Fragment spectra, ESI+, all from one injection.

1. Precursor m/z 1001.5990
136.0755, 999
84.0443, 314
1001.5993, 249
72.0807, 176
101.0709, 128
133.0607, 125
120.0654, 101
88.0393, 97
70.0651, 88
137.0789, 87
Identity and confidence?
Low-mass fragments fit 136.0755 C8H10NO+, 120.0654 C4H10NO3+, 101.0709 C4H9N2O+, 88.0393 C3H6NO2+, 84.0443 C4H6NO+, 72.0807 C4H10N+, 70.0651 C4H8N+. No formula scored well. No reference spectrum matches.

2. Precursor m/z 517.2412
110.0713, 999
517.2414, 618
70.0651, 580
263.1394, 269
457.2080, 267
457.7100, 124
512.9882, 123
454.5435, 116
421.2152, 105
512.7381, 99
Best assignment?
Low-mass fragments fit 110.0713 C5H8N3+, 70.0651 C4H8N+. No formula scored well. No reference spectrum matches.

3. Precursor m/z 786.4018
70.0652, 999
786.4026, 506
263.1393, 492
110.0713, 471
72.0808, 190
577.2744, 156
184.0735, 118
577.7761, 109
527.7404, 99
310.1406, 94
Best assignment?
Low-mass fragments fit 110.0713 C5H8N3+, 72.0808 C4H10N+, 70.0652 C4H8N+. No formula scored well. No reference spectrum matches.

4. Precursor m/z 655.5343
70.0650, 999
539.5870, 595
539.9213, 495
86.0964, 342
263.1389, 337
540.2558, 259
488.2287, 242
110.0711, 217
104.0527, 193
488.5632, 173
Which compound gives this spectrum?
Low-mass fragments fit 110.0711 C5H8N3+, 86.0964 C5H12N+, 70.0650 C4H8N+. No formula scored well. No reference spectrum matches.

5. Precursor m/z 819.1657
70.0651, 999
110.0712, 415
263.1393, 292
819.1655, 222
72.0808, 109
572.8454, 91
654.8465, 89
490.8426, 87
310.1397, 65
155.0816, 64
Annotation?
Low-mass fragments fit 155.0816 C7H11N2O2+, 110.0712 C5H8N3+, 72.0808 C4H10N+, 70.0651 C4H8N+. No formula scored well. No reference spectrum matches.

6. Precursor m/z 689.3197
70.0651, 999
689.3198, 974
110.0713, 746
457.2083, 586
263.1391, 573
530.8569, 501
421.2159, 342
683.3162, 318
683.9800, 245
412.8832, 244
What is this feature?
Low-mass fragments fit 110.0713 C5H8N3+, 70.0651 C4H8N+. Ranked ion formulas (unconfirmed): C38H49N4O4S2+ (score 0.11, explains 56%). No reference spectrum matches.

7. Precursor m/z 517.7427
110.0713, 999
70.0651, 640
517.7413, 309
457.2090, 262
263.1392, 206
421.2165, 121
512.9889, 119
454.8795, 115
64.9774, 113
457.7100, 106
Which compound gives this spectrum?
Low-mass fragments fit 110.0713 C5H8N3+, 70.0651 C4H8N+. No formula scored well. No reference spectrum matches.

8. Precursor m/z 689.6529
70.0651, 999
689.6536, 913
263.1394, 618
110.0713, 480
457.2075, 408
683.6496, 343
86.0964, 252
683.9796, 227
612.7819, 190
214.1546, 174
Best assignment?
Low-mass fragments fit 110.0713 C5H8N3+, 86.0964 C5H12N+, 70.0651 C4H8N+. No formula scored well. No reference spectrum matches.

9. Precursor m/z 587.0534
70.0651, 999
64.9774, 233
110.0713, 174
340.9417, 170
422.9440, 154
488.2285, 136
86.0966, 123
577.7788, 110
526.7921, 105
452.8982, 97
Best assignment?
Low-mass fragments fit 110.0713 C5H8N3+, 86.0966 C5H12N+, 70.0651 C4H8N+. No formula scored well. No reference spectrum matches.

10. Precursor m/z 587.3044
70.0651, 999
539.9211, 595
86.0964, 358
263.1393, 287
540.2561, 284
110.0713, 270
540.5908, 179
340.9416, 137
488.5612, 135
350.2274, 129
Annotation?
Low-mass fragments fit 110.0713 C5H8N3+, 86.0964 C5H12N+, 70.0651 C4H8N+. No formula scored well. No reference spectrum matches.

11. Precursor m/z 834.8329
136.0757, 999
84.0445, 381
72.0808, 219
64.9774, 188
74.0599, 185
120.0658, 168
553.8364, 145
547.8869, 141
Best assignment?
Low-mass fragments fit 136.0757 C8H10NO+, 120.0658 C4H10NO3+, 84.0445 C4H6NO+, 74.0599 C3H8NO+, 72.0808 C4H10N+. No formula scored well. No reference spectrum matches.

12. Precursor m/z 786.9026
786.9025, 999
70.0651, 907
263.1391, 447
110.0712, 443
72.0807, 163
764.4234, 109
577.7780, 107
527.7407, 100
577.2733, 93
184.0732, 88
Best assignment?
Low-mass fragments fit 110.0712 C5H8N3+, 72.0807 C4H10N+, 70.0651 C4H8N+. No formula scored well. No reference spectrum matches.

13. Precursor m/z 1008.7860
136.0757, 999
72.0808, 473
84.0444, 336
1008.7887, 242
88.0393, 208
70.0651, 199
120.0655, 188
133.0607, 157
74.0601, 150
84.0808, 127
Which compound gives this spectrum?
Low-mass fragments fit 136.0757 C8H10NO+, 120.0655 C4H10NO3+, 88.0393 C3H6NO2+, 84.0808 C5H10N+, 84.0444 C4H6NO+, 74.0601 C3H8NO+, 72.0808 C4H10N+, 70.0651 C4H8N+. No formula scored well. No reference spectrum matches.

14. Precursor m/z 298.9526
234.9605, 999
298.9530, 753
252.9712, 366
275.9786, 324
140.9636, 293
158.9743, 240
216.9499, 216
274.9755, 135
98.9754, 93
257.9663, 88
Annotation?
Reads as inorganic or metal-containing ion. Estimated probability 0.80.

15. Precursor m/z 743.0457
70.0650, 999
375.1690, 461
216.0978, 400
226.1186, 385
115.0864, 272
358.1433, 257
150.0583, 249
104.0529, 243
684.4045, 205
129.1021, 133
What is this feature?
Low-mass fragments fit 129.1021 C6H13N2O+, 115.0864 C5H11N2O+, 70.0650 C4H8N+. No formula scored well. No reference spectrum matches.

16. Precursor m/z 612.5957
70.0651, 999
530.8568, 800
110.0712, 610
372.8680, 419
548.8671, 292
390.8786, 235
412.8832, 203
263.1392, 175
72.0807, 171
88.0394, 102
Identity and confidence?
Low-mass fragments fit 110.0712 C5H8N3+, 88.0394 C3H6NO2+, 72.0807 C4H10N+, 70.0651 C4H8N+. No formula scored well. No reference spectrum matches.

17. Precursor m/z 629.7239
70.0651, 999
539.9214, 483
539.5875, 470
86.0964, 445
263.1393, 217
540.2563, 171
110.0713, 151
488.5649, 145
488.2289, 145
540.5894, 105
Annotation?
Low-mass fragments fit 110.0713 C5H8N3+, 86.0964 C5H12N+, 70.0651 C4H8N+. No formula scored well. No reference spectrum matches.

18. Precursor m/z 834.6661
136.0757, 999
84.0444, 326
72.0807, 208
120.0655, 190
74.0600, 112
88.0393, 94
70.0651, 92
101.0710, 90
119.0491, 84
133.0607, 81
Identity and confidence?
Low-mass fragments fit 136.0757 C8H10NO+, 120.0655 C4H10NO3+, 101.0710 C4H9N2O+, 88.0393 C3H6NO2+, 84.0444 C4H6NO+, 74.0600 C3H8NO+, 72.0807 C4H10N+, 70.0651 C4H8N+. No formula scored well. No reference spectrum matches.

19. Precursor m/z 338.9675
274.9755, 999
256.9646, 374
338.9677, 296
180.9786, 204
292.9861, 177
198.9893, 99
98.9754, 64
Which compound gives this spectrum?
Reads as inorganic or metal-containing ion. Estimated probability 0.80.

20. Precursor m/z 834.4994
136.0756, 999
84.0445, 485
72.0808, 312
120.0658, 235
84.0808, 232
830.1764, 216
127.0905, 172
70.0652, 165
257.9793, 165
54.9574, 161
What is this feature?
Low-mass fragments fit 136.0756 C8H10NO+, 120.0658 C4H10NO3+, 84.0808 C5H10N+, 84.0445 C4H6NO+, 72.0808 C4H10N+, 70.0652 C4H8N+. No formula scored well. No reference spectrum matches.

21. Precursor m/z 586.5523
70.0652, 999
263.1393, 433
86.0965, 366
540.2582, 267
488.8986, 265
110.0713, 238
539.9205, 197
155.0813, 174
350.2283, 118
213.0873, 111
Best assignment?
Low-mass fragments fit 155.0813 C7H11N2O2+, 110.0713 C5H8N3+, 86.0965 C5H12N+, 70.0652 C4H8N+. No formula scored well. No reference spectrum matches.

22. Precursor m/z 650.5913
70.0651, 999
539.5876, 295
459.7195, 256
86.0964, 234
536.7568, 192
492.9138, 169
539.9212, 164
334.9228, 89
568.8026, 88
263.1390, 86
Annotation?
Low-mass fragments fit 86.0964 C5H12N+, 70.0651 C4H8N+. No formula scored well. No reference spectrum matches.

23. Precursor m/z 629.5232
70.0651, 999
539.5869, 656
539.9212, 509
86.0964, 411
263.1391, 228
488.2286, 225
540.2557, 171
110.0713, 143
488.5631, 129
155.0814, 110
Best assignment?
Low-mass fragments fit 155.0814 C7H11N2O2+, 110.0713 C5H8N3+, 86.0964 C5H12N+, 70.0651 C4H8N+. No formula scored well. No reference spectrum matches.

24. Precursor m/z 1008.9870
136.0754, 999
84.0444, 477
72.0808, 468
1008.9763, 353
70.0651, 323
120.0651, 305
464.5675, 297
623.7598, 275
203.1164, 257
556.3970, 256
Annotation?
Low-mass fragments fit 136.0754 C8H10NO+, 120.0651 C4H10NO3+, 84.0444 C4H6NO+, 72.0808 C4H10N+, 70.0651 C4H8N+. No formula scored well. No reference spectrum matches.

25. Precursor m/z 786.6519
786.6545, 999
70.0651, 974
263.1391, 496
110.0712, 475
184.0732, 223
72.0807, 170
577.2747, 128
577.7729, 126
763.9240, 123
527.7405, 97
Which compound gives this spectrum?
Low-mass fragments fit 110.0712 C5H8N3+, 72.0807 C4H10N+, 70.0651 C4H8N+. No formula scored well. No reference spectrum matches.

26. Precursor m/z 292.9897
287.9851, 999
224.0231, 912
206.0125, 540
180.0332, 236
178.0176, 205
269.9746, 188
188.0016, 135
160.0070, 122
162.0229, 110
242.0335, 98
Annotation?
Reads as metal adduct ion. Estimated probability 0.64.

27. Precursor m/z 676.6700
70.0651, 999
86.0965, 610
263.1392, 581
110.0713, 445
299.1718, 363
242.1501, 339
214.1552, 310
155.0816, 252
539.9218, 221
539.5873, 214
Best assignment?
Low-mass fragments fit 155.0816 C7H11N2O2+, 110.0713 C5H8N3+, 86.0965 C5H12N+, 70.0651 C4H8N+. No formula scored well. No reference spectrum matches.

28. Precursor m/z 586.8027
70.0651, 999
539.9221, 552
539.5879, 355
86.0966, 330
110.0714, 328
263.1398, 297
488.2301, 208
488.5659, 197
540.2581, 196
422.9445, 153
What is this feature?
Low-mass fragments fit 110.0714 C5H8N3+, 86.0966 C5H12N+, 70.0651 C4H8N+. No formula scored well. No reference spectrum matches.

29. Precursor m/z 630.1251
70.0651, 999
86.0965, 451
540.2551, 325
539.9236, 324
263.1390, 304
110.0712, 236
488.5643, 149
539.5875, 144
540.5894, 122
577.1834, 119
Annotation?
Low-mass fragments fit 110.0712 C5H8N3+, 86.0965 C5H12N+, 70.0651 C4H8N+. No formula scored well. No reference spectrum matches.

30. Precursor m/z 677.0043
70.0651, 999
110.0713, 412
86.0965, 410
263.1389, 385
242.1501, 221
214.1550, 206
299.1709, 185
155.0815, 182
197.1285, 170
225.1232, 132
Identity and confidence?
Low-mass fragments fit 155.0815 C7H11N2O2+, 110.0713 C5H8N3+, 86.0965 C5H12N+, 70.0651 C4H8N+. No formula scored well. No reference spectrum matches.

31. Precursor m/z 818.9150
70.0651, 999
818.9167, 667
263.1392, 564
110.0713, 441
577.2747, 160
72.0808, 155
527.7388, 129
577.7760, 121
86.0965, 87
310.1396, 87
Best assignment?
Low-mass fragments fit 110.0713 C5H8N3+, 86.0965 C5H12N+, 72.0808 C4H10N+, 70.0651 C4H8N+. No formula scored well. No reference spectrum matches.

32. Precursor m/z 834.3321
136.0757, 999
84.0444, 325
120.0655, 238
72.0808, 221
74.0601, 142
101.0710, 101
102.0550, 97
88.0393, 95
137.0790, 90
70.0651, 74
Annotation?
Low-mass fragments fit 136.0757 C8H10NO+, 120.0655 C4H10NO3+, 102.0550 C4H8NO2+, 101.0710 C4H9N2O+, 88.0393 C3H6NO2+, 84.0444 C4H6NO+, 74.0601 C3H8NO+, 72.0808 C4H10N+, 70.0651 C4H8N+. No formula scored well. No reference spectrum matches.

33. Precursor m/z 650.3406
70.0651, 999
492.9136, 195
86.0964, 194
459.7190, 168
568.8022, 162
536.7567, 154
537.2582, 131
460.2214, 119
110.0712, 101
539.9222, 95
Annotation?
Low-mass fragments fit 110.0712 C5H8N3+, 86.0964 C5H12N+, 70.0651 C4H8N+. No formula scored well. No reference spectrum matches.

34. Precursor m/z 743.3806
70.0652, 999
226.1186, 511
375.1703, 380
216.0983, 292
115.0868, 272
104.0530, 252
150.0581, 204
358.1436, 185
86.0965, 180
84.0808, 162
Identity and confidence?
Low-mass fragments fit 115.0868 C5H11N2O+, 86.0965 C5H12N+, 84.0808 C5H10N+, 70.0652 C4H8N+. No formula scored well. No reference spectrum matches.
